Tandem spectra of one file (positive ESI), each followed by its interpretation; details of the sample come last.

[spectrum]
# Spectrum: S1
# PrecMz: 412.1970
79.055 189 "C6H7+", 97.066 190 "C6H9O+", 105.071 235 "C8H9+", 107.050 224 "C7H7O+", 107.086 170 "C8H11+"
109.029 217 "C6H5O2+", 125.060 596 "C7H9O2+", 135.045 273 "C8H7O2+", 135.081 868 "C9H11O+", 136.053 239 "C8H8O2+•"
138.068 164 "C8H10O2+•", 139.076 516 "C8H11O2+", 151.112 373 "C10H15O+", 153.055 600 "C8H9O3+", 154.063 999 "C8H10O3+•"
163.075 478 "C10H11O2+", 165.055 421 "C9H9O3+", 181.086 232 "C10H13O3+"
Best ion formula, uncertain: C20H30NO8+. Estimated probability 0.84. It comes off at 629 s.

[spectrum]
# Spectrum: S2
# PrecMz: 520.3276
76.040 375 "C2H6NO2+", 89.061 148, 105.071 184 "C8H9+", 115.076 231 "C6H11O2+", 135.081 475 "C9H11O+"
135.117 140 "C10H15+", 158.081 258 "C7H12NO3+", 173.096 202 "C12H13O+", 211.149 144 "C16H19+", 215.180 238 "C16H23+"
229.159 166 "C16H21O+", 279.195 227 "C17H27O3+", 321.258 380 "C24H33+", 335.237 145, 339.268 645 "C24H35O+"
340.271 143, 414.301 999 "C26H40NO3+", 415.304 227
Ion C29H46NO7+, likely [M+H]+ of C29H45NO7; structure open. Estimated probability 0.77. It comes off at 626 s.
Possible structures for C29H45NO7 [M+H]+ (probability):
- CC(=O)C(=O)OC1CCC2(C)C(CCC3C2CC(O)C2(C)C(C(C)CCC(=O)NCC(=O)O)CCC32)C1 (in silico): 0.10
- not listed: 0.90

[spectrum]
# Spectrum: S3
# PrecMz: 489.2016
109.065 13, 117.054 13, 135.081 38 "C9H11O+", 136.084 17, 161.059 13
213.127 16, 229.080 112, 230.084 114, 231.086 18, 281.118 27
318.149 16, 336.160 17, 364.154 37, 382.165 21, 453.225 560 "C25H34NaO6+"
454.228 122, 455.232 19, 489.202 999 "C25H35ClNaO6+ (precursor)"
Ion C25H35ClNaO6+, likely [M+Na]+ of C25H35ClO6; structure open. Likely class: Benzene and substituted derivatives. This scan alone may not settle the call. Estimated probability 0.81. It comes off at 629 s.
Possible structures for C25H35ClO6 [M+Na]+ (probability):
- CC(C)(c1ccc(OCC(O)CO)cc1)c1ccc(OCC(O)COCCCCCl)cc1 (in silico): 0.09
- CC(C)(c1ccc(OCC(O)CCl)cc1)c1ccc(OCC(O)COCCCCO)cc1: 0.09
- not listed: 0.82

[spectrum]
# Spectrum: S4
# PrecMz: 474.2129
55.019 570, 115.076 764 "C6H11O2+", 135.081 999 "C9H11O+", 157.102 530 "C12H13+", 170.045 588 "C7H8NO4+"
185.133 517 "C14H17+", 211.113 502 "C15H15O+", 213.128 813 "C15H17O+", 239.107 465 "C16H15O2+", 265.123 710 "C18H17O2+"
281.117 532 "C18H17O3+", 283.133 485 "C18H19O3+", 318.149 823, 319.129 632, 336.160 685 "C21H22NO3+"
346.145 793 "C22H20NO3+", 364.154 874 "C22H22NO4+", 396.180 538 "C23H26NO5+"
Ion C25H32NO8+, likely [M+H]+ of C25H31NO8; structure open. Estimated probability 0.82. It comes off at 629 s.
Possible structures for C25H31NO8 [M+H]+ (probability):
- CC=C(C=C(C)C=C(C)C=CC=C(C)C(=O)C12OC1C(O)(CCOC(C)=O)NC2=O)C(=O)OC (in silico): 0.10
- not listed: 0.90

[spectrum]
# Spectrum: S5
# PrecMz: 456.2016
67.055 166 "C5H7+", 81.071 240 "C6H9+", 95.086 244 "C7H11+", 105.071 200 "C8H9+", 107.050 203 "C7H7O+"
115.076 240 "C6H11O2+", 117.055 142 "C5H9O3+", 143.071 97, 175.123 999, 176.127 658
185.133 155 "C14H17+", 237.127 102 "C17H17O+", 239.108 106 "C16H15O2+", 265.122 207 "C18H17O2+", 300.139 143
318.149 573 "C21H20NO2+", 346.144 149 "C22H20NO3+", 378.169 117
Ion C25H30NO7+, likely [M+H]+ of C25H29NO7; structure open. This scan alone may not settle the call. Estimated probability 0.73. It comes off at 623 s.

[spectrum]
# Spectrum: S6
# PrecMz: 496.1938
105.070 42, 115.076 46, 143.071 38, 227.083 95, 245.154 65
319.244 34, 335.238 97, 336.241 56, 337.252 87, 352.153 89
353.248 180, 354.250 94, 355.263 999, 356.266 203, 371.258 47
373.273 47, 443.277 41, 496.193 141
The ion is C25H31NNaO8+. This scan alone may not settle the call. Some main peaks are unassigned, so the spectrum may be mixed. It comes off at 611 s.

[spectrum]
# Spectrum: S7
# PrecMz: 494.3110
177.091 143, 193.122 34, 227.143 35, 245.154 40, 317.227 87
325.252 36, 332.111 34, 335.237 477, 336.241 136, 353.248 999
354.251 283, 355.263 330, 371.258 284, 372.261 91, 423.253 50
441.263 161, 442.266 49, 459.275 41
Tentative formulas, best first: C27H44NO7+ (85% of fragment height). If C27H44NO7+: fragments: 459.275 C27H39O6+, 441.263 C27H37O5+, 423.253 C27H35O4+, 371.258 C24H35O3+, 355.263 C24H35O2+, 353.248 C24H33O2+, 335.237 C24H31O+, 317.227 C24H29+, 177.091 C11H13O2+. It comes off at 625 s.

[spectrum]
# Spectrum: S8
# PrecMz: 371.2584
71.087 214 "C5H11+", 81.071 124 "C6H9+", 95.086 123 "C7H11+", 100.113 127, 101.061 171 "C5H9O2+"
105.071 985 "C8H9+", 115.076 144 "C6H11O2+", 117.055 258 "C5H9O3+", 227.143 159 "C16H19O+", 245.154 172 "C16H21O2+"
317.227 193 "C24H29+", 335.237 690 "C24H31O+", 336.241 197, 337.252 155, 353.248 793 "C24H33O2+"
354.251 237, 355.263 999, 371.256 212 "C24H35O3+ (precursor)"
The ion is C24H35O3+. Possibly formed in the source. Estimated probability 0.99. It comes off at 625 s.

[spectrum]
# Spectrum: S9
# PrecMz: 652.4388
86.097 264 "C5H12N+", 117.055 175 "C5H9O3+", 181.134 200 "C10H17N2O+", 185.165 166 "C10H21N2O+", 209.129 242 "C11H17N2O2+"
213.160 250 "C11H21N2O2+", 253.227 147 "C15H29N2O+", 281.223 142 "C16H29N2O2+", 282.181 677 "C14H24N3O3+", 310.176 999 "C15H24N3O4+"
311.179 165, 322.212 283 "C17H28N3O3+", 337.253 251 "C24H33O+", 378.239 278 "C20H32N3O4+", 395.266 334 "C20H35N4O4+"
423.260 811, 424.264 196, 477.306 218
Ion C32H58N7O7+, likely [M+NH4]+ of C32H54N6O7; structure open. Estimated probability 0.77. It comes off at 623 s.

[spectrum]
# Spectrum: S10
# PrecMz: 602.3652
470.289 50 "C26H41NNaO5+", 471.290 15, 542.345 999 "C30H49NNaO6+", 543.349 371, 544.351 57
602.366 919 "C32H53NNaO8+ (precursor)"
Ion C32H53NNaO8+, likely [M+Na]+ of C32H53NO8; structure open. This scan alone may not settle the call. Estimated probability 0.77. It comes off at 618 s.

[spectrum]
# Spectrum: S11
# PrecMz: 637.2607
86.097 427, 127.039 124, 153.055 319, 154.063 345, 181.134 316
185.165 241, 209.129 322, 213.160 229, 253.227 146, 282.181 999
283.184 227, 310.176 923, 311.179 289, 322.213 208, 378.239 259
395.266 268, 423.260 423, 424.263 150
By mass alone: 127.039 C6H7O3+, 86.097 C5H12N+. Often a marker: 86.097 (leucine or isoleucine immonium); isomers are possible. It comes off at 621 s.

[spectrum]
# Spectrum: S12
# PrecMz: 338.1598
67.055 19, 83.050 21, 87.045 13, 101.061 14, 105.071 999 "C8H9+"
106.074 95, 111.045 223 "C6H7O2+", 112.048 14, 129.055 493 "C6H9O3+", 130.058 32
143.071 14, 171.065 110 "C8H11O4+", 172.068 11, 233.117 15, 275.128 17
Ion C17H24NO6+, likely [M+NH4]+ of C17H20O6; structure open. Estimated probability 0.85. It comes off at 629 s.

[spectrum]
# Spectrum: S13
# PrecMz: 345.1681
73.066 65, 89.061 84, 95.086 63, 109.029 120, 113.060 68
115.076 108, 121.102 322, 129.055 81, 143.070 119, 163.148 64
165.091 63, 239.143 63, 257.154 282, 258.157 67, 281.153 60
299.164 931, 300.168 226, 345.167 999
Neutral losses: CH2O2 to 299.164. Tentative formulas, best first: C20H25O5+ (82% of fragment height). If C20H25O5+: fragment formulas: 299.164 C19H23O3+, 257.154 C17H21O2+, 239.143 C17H19O+, 165.091 C10H13O2+, 163.148 C12H19+, 129.055 C6H9O3+, 121.102 C9H13+, 115.076 C6H11O2+, 113.060 C6H9O2+, 109.029 C6H5O2+, 95.086 C7H11+, 73.066 C4H9O+. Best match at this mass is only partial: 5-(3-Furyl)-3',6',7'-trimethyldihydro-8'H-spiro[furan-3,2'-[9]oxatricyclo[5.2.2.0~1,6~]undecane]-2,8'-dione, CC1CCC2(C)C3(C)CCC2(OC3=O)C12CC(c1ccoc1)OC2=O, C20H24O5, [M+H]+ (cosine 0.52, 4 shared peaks). It comes off at 622 s.

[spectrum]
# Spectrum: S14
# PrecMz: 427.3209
73.066 551 "C4H9O+", 100.113 663, 101.060 428 "C5H9O2+", 105.071 975 "C8H9+", 109.029 445 "C6H5O2+"
115.076 564 "C6H11O2+", 125.060 411 "C7H9O2+", 127.076 529 "C7H11O2+", 135.081 606 "C9H11O+", 139.076 411 "C8H11O2+"
153.055 601 "C8H9O3+", 154.063 570 "C8H10O3+•", 181.085 431 "C10H13O3+", 187.037 645, 337.141 421
337.253 539 "C24H33O+", 355.263 999 "C24H35O2+", 427.320 566 "C28H43O3+ (precursor)"
The ion is C28H43O3+. This scan alone may not settle the call. Estimated probability 0.91. It comes off at 628 s.

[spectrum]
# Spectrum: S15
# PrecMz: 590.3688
101.061 204 "C5H9O2+", 114.055 220 "C5H8NO2+", 130.087 360 "C6H12NO2+", 135.081 219 "C9H11O+", 227.143 258 "C16H19O+"
293.226 197 "C22H29+", 319.243 472 "C24H31+", 337.253 999 "C24H33O+", 338.256 249, 373.199 386
394.276 252 "C26H36NO2+", 412.285 365 "C26H38NO3+", 466.332 650 "C30H44NO3+", 467.337 243, 484.343 387 "C30H46NO4+"
502.354 380 "C30H48NO5+", 572.360 233 "C33H50NO7+", 590.366 360 "C33H52NO8+ (precursor)"
Ion C33H52NO8+, likely [M+H]+ of C33H51NO8; structure open. Estimated probability 0.86. It comes off at 625 s.
Possible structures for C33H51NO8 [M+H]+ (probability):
- CC(CCC(=O)NCC(=O)O)C1CCC2C3C(=O)CC4CC(OC(=O)CCCCCC(=O)O)CCC4(C)C3CCC12C (in silico): 0.10
- not listed: 0.90

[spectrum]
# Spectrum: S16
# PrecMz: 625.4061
115.076 236 "C6H11O2+", 130.087 214 "C6H12NO2+", 319.242 304 "C24H31+", 337.253 827 "C24H33O+", 338.255 214
355.263 152 "C24H35O2+", 412.285 458 "C23H40O6+•", 413.289 189, 466.332 999 "C30H44NO3+", 467.334 305
484.342 426 "C30H46NO4+", 485.345 193, 502.351 139, 554.348 417 "C33H48NO6+", 555.353 183
572.358 236 "C33H50NO7+", 590.368 364 "C33H52NO8+", 591.373 142
Ion C33H57N2O9+, likely [M+NH4]+ of C33H53NO9; structure open. Estimated probability 0.74. It comes off at 628 s.

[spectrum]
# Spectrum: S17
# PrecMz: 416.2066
100.113 129 "C6H14N+", 101.060 147 "C5H9O2+", 105.071 215 "C8H9+", 109.065 178 "C7H9O+", 115.076 211 "C6H11O2+"
117.055 172 "C5H9O3+", 130.159 129 "C8H20N+", 143.071 136, 157.102 156 "C12H13+", 185.133 254 "C14H17+"
199.097 158 "C10H15O4+", 213.128 999 "C15H17O+", 214.131 175, 241.122 690 "C16H17O2+", 242.127 124
273.148 254 "C17H21O3+", 338.175 233 "C21H24NO3+", 366.170 171 "C22H24NO4+"
Ion C23H30NO6+, likely [M+H]+ of C23H29NO6; structure open. Estimated probability 0.86. It comes off at 624 s.
Possible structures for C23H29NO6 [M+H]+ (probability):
- CC=C(C=C(C)C=C(C)C=CC=C(C)C(=O)C1C(=O)NC2(O)CCOC12)C(=O)OC: 0.25
- not listed: 0.75

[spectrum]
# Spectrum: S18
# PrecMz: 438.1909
73.066 305 "C4H9O+", 81.071 224 "C6H9+", 95.086 250 "C7H11+", 101.060 269 "C5H9O2+", 105.071 297 "C8H9+"
115.076 723 "C6H11O2+", 117.055 437 "C5H9O3+", 135.081 237 "C9H11O+", 143.071 819, 161.107 744
165.091 243 "C10H13O2+", 300.138 424 "C21H18NO+", 301.145 200 "C18H21O4+", 318.149 999 "C21H20NO2+", 319.155 291
346.144 330 "C22H20NO3+", 378.170 233 "C23H24NO4+", 438.190 236 "C25H28NO6+ (precursor)"
Ion C25H28NO6+, likely [M+H]+ of C25H27NO6; structure open. This scan alone may not settle the call. Estimated probability 0.86. It comes off at 627 s.

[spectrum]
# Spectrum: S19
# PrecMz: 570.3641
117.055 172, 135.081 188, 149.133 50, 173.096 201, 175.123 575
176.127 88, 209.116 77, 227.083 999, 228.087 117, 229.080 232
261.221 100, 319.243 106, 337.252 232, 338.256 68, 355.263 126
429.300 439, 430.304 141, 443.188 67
By mass alone: 149.133 C11H17+, 135.081 C9H11O+, 117.055 C5H9O3+. It comes off at 628 s.

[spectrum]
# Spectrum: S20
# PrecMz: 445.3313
73.066 375 "C4H9O+", 100.113 310, 101.060 319 "C5H9O2+", 105.071 413 "C8H9+", 127.076 424 "C7H11O2+"
154.062 208 "C8H10O3+•", 199.097 235 "C10H15O4+", 213.164 228 "C16H21+", 227.143 220 "C16H19O+", 245.153 278 "C16H21O2+"
319.243 470, 337.253 756, 338.257 186, 355.263 999 "C24H35O2+", 356.267 407
427.321 590 "C28H43O3+", 428.325 219, 445.331 955 "C28H45O4+ (precursor)"
Best ion formula, uncertain: C28H45O4+. Likely class: Steroids and steroid derivatives. Estimated probability 0.89. It comes off at 625 s.
Possible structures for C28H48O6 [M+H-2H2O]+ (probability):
- CCC(O)COC(=O)CCC(C)C1CCC2C3C(O)CC4CC(O)CCC4(C)C3CC(O)C12C: 0.07
- CC(O)C(C)OC(=O)CCC(C)C1CCC2C3C(O)CC4CC(O)CCC4(C)C3CC(O)C12C: 0.07
- CCC(CO)OC(=O)CCC(C)C1CCC2C3C(O)CC4CC(O)CCC4(C)C3CC(O)C12C: 0.05
- not listed: 0.81

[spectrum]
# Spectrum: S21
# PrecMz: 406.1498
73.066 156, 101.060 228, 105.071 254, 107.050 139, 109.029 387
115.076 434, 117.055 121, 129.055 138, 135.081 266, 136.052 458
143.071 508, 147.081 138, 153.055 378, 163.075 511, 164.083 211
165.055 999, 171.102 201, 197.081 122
Tentative formulas, best first: C20H24NO8+ (100% of fragment height). If C20H24NO8+: fragments: 197.081 C10H13O4+, 171.102 C9H15O3+, 165.055 C9H9O3+, 163.075 C10H11O2+, 153.055 C8H9O3+, 147.081 C10H11O+, 135.081 C9H11O+, 129.055 C6H9O3+, 117.055 C5H9O3+, 115.076 C6H11O2+, 109.029 C6H5O2+, 107.050 C7H7O+, 105.071 C8H9+, 101.060 C5H9O2+, 73.066 C4H9O+. It comes off at 624 s.

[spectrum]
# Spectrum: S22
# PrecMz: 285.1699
71.087 250 "C5H11+", 73.066 205 "C4H9O+", 87.045 154 "C4H7O2+", 101.024 61 "C4H5O3+", 101.060 507 "C5H9O2+"
111.045 108 "C6H7O2+", 115.039 397 "C5H7O3+", 115.076 48 "C6H11O2+", 129.055 158 "C6H9O3+", 139.076 108 "C8H11O2+"
143.034 117 "C6H7O4+", 153.091 39, 155.070 999 "C8H11O3+", 156.074 92, 169.086 125 "C9H13O3+"
181.086 102 "C10H13O3+", 197.081 347 "C10H13O4+", 198.085 46
Best ion formula, uncertain: C15H25O5+. This scan alone may not settle the call. Estimated probability 0.69. It comes off at 626 s.

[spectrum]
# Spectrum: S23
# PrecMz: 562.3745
76.040 180 "C2H6NO2+", 114.055 169 "C5H8NO2+", 115.076 907 "C6H11O2+", 130.087 371 "C6H12NO2+", 209.133 225 "C16H17+"
227.144 274 "C16H19O+", 319.242 541, 335.237 166, 337.253 999 "C24H33O+", 338.256 217
394.275 247, 412.285 417 "C26H38NO3+", 466.332 714 "C30H44NO3+", 467.336 275, 484.342 294 "C30H46NO4+"
526.353 169 "C32H48NO5+", 544.364 492 "C32H50NO6+", 562.374 430 "C32H52NO7+ (precursor)"
Best ion formula, uncertain: C32H52NO7+. Estimated probability 0.54. It comes off at 626 s.

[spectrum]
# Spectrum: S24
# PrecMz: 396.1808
71.087 863 "C5H11+", 74.097 607 "C4H12N+", 105.071 909 "C8H9+", 106.066 727 "C7H8N+", 107.050 540 "C7H7O+"
115.076 999 "C6H11O2+", 121.065 814 "C8H9O+", 122.024 501 "C6H4NO2+", 129.055 727 "C6H9O3+", 135.081 609 "C9H11O+"
143.071 587, 185.133 559 "C14H17+", 213.128 468 "C15H17O+", 253.122 515 "C17H17O2+", 281.121 581 "C21H15N+•"
336.160 469 "C21H22NO3+", 364.154 517 "C22H22NO4+", 377.263 883
Ion C23H26NO5+, likely [M+H]+ of C23H25NO5; structure open. This scan alone may not settle the call. Estimated probability 0.76. It comes off at 627 s.

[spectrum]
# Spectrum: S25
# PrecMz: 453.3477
67.055 113 "C5H7+", 69.071 20, 81.071 185 "C6H9+", 95.086 182 "C7H11+", 109.102 71 "C8H13+"
123.117 60 "C9H15+", 135.117 17, 137.133 62 "C10H17+", 149.133 17, 151.148 23
153.055 22, 173.133 42 "C13H17+", 175.123 999 "C11H15N2+", 176.127 117, 177.128 17
209.154 19, 279.232 76 "C18H31O2+", 280.236 18
Best ion formula, uncertain: C29H45N2O2+. Estimated probability 0.82. It comes off at 627 s.

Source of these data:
Species: Fusarium fujikuroi
Instrument: Q Exactive
Treatment: unconditioned medium control
Material: culture extract
Medium: high-nitrogen ICI medium (60 mM NH4NO3)
Study: Fusarium
